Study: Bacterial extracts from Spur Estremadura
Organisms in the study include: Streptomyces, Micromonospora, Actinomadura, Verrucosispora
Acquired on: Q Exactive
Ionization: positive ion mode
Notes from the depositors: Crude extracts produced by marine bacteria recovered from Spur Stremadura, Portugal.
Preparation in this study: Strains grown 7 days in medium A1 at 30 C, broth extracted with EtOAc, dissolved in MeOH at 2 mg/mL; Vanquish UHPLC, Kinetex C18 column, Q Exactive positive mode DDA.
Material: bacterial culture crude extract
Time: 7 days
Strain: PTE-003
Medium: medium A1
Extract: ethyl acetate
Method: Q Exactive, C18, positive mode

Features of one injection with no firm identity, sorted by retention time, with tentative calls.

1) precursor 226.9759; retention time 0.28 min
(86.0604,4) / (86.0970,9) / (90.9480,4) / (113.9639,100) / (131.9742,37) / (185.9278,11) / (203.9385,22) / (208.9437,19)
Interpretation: Likely inorganic or metal-containing ion. (p = 0.80)

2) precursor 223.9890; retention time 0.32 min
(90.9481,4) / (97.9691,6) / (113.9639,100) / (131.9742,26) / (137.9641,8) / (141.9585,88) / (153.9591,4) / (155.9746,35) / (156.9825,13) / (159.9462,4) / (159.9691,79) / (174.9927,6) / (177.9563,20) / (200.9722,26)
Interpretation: Likely inorganic or metal-containing ion. (p = 0.80)

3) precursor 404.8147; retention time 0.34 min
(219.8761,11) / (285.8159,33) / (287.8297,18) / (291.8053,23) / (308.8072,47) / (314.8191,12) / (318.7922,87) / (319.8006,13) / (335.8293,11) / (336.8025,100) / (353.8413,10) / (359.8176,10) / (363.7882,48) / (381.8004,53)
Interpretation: Likely inorganic or metal-containing ion. (p = 0.80)

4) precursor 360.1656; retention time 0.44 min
(89.0602,33) (C4H9O2+) / (149.0233,100) (C8H5O3+) / (237.0756,15)
Interpretation: [M+NH4]+ of C16H22O8; a weak lead is bis[2-(2-hydroxyethoxy)ethyl] benzene-1,2-dicarboxylate, O=C(OCCOCCO)c1ccccc1C(=O)OCCOCCO or something close to it. Class: Benzene and substituted derivatives. (p = 0.52).
Ranked candidates for C16H22O8 [M+NH4]+: bis[2-(2-hydroxyethoxy)ethyl] benzene-1,2-dicarboxylate, O=C(OCCOCCO)c1ccccc1C(=O)OCCOCCO 0.27; not listed 0.73

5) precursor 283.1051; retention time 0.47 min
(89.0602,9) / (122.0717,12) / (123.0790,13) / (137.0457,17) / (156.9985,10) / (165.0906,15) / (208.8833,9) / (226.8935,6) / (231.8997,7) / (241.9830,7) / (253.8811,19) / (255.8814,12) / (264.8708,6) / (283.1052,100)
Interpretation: The ion is C14H16N2NaO3+. This ion alone may not settle the call.

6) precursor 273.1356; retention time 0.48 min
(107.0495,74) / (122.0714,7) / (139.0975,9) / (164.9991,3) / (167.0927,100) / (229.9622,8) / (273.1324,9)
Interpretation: By mass alone: 139.0975 C6H11N4+. Ranked ion formulas (unconfirmed): C14H17N4O2+ (68% of fragment height).

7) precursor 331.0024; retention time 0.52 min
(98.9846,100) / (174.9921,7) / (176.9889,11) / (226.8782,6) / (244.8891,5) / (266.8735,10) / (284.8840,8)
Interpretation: Likely inorganic or metal-containing ion. (p = 0.80)

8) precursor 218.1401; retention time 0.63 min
(87.0445,11) / (100.0399,5) / (150.0774,100) (C6H8N5+) / (158.0805,5) / (162.0773,69) (C7H8N5+) / (176.9718,3) / (218.1400,20) (precursor)
Interpretation: Tentative composition C11H16N5+. This spectrum alone may not be enough to confirm it. (p = 0.77).
Ranked candidates for C11H15N5 [M+H]+: 9-methyl-N-(3-methylbut-2-enyl)purin-6-amine, CC(C)=CCNc1ncnc2c1ncn2C 0.36; CC(C)=CCNc1ncnc2c1cnn2C 0.05; 7-methyl-N-(3-methylbut-2-enyl)purin-6-amine, CC(C)=CCNc1ncnc2ncn(C)c12 0.05; not listed 0.54

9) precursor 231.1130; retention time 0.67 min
(86.0606,49) (C4H8NO+) / (114.0552,100) (C5H8NO2+) / (118.0653,33) (C8H8N+) / (130.0652,24) (C9H8N+ indolylmethyl (quinolinium)) / (157.0761,30) (C10H9N2+) / (158.0600,26) (C10H8NO+) / (175.0865,65) (C10H11N2O+) / (185.1072,8) (C12H13N2+) / (189.9786,4) / (201.9226,4) / (212.9386,9) / (213.1024,8) (C13H13N2O+) / (213.9229,23) / (231.1130,17) (precursor)
Interpretation: Likely N-[2-(1H-indol-3-yl)-2-oxoethyl]propanamide, CCC(=O)NCC(=O)c1c[nH]c2ccccc12 (C13H14N2O2, [M+H]+). Class: Indoles and derivatives. (p = 0.76).
Ranked candidates for C13H14N2O2 [M+H]+: N-[2-(1H-indol-3-yl)-2-oxoethyl]propanamide, CCC(=O)NCC(=O)c1c[nH]c2ccccc12 0.76; not listed 0.24

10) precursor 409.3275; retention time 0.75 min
(84.0813,7) (C5H10N+) / (90.9771,4) / (102.0917,3) / (142.1226,17) (C8H16NO+) / (160.1331,35) (C8H18NO2+) / (218.1750,100) (C11H24NO3+) / (276.2167,23) (C14H30NO4+) / (409.3269,38) (precursor)
Interpretation: C20H45N2O6+; most likely C20H44N2O6 as [M+H]+. No structure assigned. (p = 0.83).
Ranked candidates for C20H44N2O6 [M+H]+: CC(O)COC(C)CN(CCN(CC(C)O)CC(C)OCC(C)O)CC(C)O (in silico) 0.10; not listed 0.90

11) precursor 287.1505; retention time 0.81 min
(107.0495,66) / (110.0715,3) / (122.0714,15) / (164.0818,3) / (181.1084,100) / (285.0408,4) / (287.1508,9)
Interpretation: Ranked ion formulas (unconfirmed): C15H19N4O2+ (91% of fragment height). Top candidate: [M+H]+ of C15H18N4O2. Under C15H19N4O2+: main product ions: 181.1084 C8H13N4O+, 122.0714 C6H8N3+, 107.0495 C7H7O+.

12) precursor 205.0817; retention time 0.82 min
(87.0445,23) (C4H7O2+) / (96.0448,29) (C5H6NO+) / (97.0288,20) (C5H5O2+) / (98.0604,18) (C5H8NO+) / (126.0550,15) (C6H8NO2+) / (128.9508,23) / (129.1149,12) / (139.0501,27) (C6H7N2O2+) / (141.0657,63) (C6H9N2O2+) / (144.0654,52) (C6H10NO3+) / (146.9612,13) / (169.0606,20) (C7H9N2O3+) / (187.0712,30) (C7H11N2O4+) / (205.0816,100) (precursor)
Interpretation: C7H13N2O5+; most likely C7H12N2O5 as [M+H]+. No structure assigned. (p = 0.84).
Ranked candidates for C7H12N2O5 [M+H]+: O=C1NC2OC(C(O)CO)C(O)C2N1 0.05; Trehalamine, N=C1NC2C(O1)C(O)C(O)C2(O)CO 0.05; not listed 0.90

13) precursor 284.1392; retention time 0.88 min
(130.0652,100) (C9H8N+) / (132.0811,6) (C9H10N+) / (148.0966,3) / (170.0600,9) (C11H8NO+) / (217.0270,5) / (219.9439,5) / (242.9364,4) / (243.0584,12) / (249.1023,4) (C16H13N2O+) / (261.0166,5) / (267.1125,7) (C16H15N2O2+) / (284.1391,42) (precursor)
Interpretation: [M+H]+ of C16H17N3O2; probably cyclo(L-Trp-L-Pro), O=C1NC(Cc2c[nH]c3ccccc23)C(=O)N2CCCC12 or a near isomer. (p = 0.76).
Ranked candidates for C16H17N3O2 [M+H]+: cyclo(L-Trp-L-Pro), O=C1NC(Cc2c[nH]c3ccccc23)C(=O)N2CCCC12 0.76; not listed 0.24

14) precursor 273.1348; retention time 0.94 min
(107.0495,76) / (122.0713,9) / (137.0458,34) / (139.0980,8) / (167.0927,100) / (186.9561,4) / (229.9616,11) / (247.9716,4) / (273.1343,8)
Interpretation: Ranked ion formulas (unconfirmed): C14H17N4O2+ (67% of fragment height). Top candidate: [M+H]+ of C14H16N4O2. Under C14H17N4O2+: main product ions: 167.0927 C7H11N4O+, 139.0980 C6H11N4+, 137.0458 C5H5N4O+, 122.0713 C6H8N3+, 107.0495 C7H7O+.

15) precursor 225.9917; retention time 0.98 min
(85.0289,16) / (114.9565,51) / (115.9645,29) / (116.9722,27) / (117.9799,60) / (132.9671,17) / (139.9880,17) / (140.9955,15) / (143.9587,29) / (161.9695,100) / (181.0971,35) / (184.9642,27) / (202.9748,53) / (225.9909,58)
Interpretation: Not annotated.

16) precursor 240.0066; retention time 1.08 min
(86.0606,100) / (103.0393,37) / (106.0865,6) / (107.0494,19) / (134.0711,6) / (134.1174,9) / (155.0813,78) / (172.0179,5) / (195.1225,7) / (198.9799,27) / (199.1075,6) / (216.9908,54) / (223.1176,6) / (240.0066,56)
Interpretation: Unassigned.

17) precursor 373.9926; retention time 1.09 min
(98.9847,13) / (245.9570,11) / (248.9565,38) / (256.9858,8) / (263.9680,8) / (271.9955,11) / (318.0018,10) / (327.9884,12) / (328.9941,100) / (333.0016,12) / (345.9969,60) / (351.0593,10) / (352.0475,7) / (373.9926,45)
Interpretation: Losses from the precursor: CO to 345.9969, CH2O2 to 327.9884. Ranked ion formulas (unconfirmed): C14H13ClNO5S2+ (81% of fragment height).

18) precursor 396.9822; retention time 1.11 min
(127.0504,20) / (128.0539,7) / (210.0738,4) / (328.9943,100) / (350.9763,39) (C9H7N2O11S+) / (368.9872,11) (C9H9N2O12S+) / (396.9813,4) (precursor)
Interpretation: Tentative composition C10H9N2O13S+. (p = 0.57)

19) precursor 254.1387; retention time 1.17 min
(87.0446,30) (C4H7O2+) / (88.0762,32) (C4H10NO+) / (90.9771,3) / (107.0495,79) (C7H7O+) / (148.0968,100) (C6H14NO3+) / (149.0233,4) / (254.1384,6) (precursor)
Interpretation: C13H20NO4+; most likely C13H19NO4 as [M+H]+. No structure assigned. (p = 0.82)

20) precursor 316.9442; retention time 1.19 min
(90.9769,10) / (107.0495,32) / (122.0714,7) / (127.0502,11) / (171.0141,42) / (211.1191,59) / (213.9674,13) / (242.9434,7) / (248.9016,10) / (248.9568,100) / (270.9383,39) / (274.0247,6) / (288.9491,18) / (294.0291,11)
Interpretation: Tentative composition C12H7Cl2O4S+. Much of the strong signal is not assigned to this ion.

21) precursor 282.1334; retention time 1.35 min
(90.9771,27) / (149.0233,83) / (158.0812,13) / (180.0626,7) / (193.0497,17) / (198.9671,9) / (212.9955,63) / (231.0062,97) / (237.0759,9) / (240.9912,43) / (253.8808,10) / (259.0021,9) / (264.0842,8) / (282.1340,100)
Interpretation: Reads as calcium adduct ion (CaC8H24N3O5+). (p = 0.56)

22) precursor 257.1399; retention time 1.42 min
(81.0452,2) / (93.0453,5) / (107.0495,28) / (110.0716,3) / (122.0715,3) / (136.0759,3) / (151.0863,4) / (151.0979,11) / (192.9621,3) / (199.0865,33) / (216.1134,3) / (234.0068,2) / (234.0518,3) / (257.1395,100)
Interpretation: Ranked ion formulas (unconfirmed): C14H17N4O+ (77% of fragment height). Top candidate: [M+H]+ of C14H16N4O. Under C14H17N4O+: fragment formulas: 216.1134 C12H14N3O+, 199.0865 C12H11N2O+, 151.0979 C7H11N4+, 151.0863 C8H11N2O+, 136.0759 C8H10NO+, 122.0715 C6H8N3+, 110.0716 C5H8N3+, 107.0495 C7H7O+, 93.0453 C5H5N2+, 81.0452 C4H5N2+.

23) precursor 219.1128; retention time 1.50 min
(147.0441,9) (C9H7O2+) / (163.1113,4) (C11H15O+) / (174.0549,100) (C10H8NO2+) / (219.1127,89) (precursor)
Interpretation: [M+H]+ of C12H14N2O2; best candidate, uncertain: 2-[2-(dimethylamino)ethyl]isoindole-1,3-dione, CN(C)CCN1C(=O)c2ccccc2C1=O. Class: Isoindoles and derivatives. (p = 0.50).
Ranked candidates for C12H14N2O2 [M+H]+: 2-[2-(dimethylamino)ethyl]isoindole-1,3-dione, CN(C)CCN1C(=O)c2ccccc2C1=O 0.50; 2-[2-(ethylamino)ethyl]isoindole-1,3-dione, CCNCCN1C(=O)c2ccccc2C1=O 0.04; not listed 0.46

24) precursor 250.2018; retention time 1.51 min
(98.0969,71) (C6H12N+) / (107.0493,6) (C7H7O+) / (112.0760,11) (C6H10NO+) / (116.1073,100) (C6H14NO+) / (120.0810,9) (C8H10N+) / (144.0476,9) / (174.1489,7) (C9H20NO2+) / (226.9227,6) / (226.9544,3) / (250.2015,86) (precursor)
Interpretation: Tentative composition C12H28NO4+. (p = 0.53)

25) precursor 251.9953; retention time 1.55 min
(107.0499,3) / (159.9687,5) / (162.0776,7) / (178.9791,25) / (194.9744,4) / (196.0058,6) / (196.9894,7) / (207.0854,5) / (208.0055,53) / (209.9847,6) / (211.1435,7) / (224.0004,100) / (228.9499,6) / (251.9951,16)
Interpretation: Losses from the precursor: CO to 224.0004, CO2 to 208.0055. Ranked ion formulas (unconfirmed): C10H6NO5S+ (64% of fragment height).

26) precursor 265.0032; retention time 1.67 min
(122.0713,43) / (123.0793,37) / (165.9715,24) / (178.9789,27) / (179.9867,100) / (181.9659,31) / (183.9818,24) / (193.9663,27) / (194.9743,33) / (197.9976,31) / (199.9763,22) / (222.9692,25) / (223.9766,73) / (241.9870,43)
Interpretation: Likely inorganic or metal-containing ion. (p = 0.80)

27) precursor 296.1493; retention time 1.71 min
(87.0446,65) (C4H7O2+) / (107.0495,87) (C7H7O+) / (130.0864,40) (C6H12NO2+) / (190.1074,100) (C8H16NO4+) / (296.1486,4) (precursor)
Interpretation: C15H22NO5+; most likely C15H21NO5 as [M+H]+. No structure assigned. (p = 0.79).
Ranked candidates for C15H21NO5 [M+H]+: CC(=O)OCCN(CCOC(C)=O)Cc1ccccc1O (in silico) 0.16; not listed 0.84

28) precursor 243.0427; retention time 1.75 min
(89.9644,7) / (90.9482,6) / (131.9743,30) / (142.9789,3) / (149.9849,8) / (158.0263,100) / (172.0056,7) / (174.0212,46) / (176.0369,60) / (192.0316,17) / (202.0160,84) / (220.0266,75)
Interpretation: Reads as iron adduct ion (FeC8H15N2O3+). (p = 0.79)

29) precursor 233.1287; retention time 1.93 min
(160.0393,39) (C9H6NO2+) / (188.0706,100) (C11H10NO2+) / (233.1283,79) (precursor)
Interpretation: C13H17N2O2+; most likely C13H16N2O2 as [M+H]+. No structure assigned. (p = 0.86).
Ranked candidates for C13H16N2O2 [M+H]+: 2-[3-(dimethylamino)propyl]isoindole-1,3-dione, CN(C)CCCN1C(=O)c2ccccc2C1=O 0.48; 2-[3-(ethylamino)propyl]isoindole-1,3-dione, CCNCCCN1C(=O)c2ccccc2C1=O 0.09; not listed 0.43
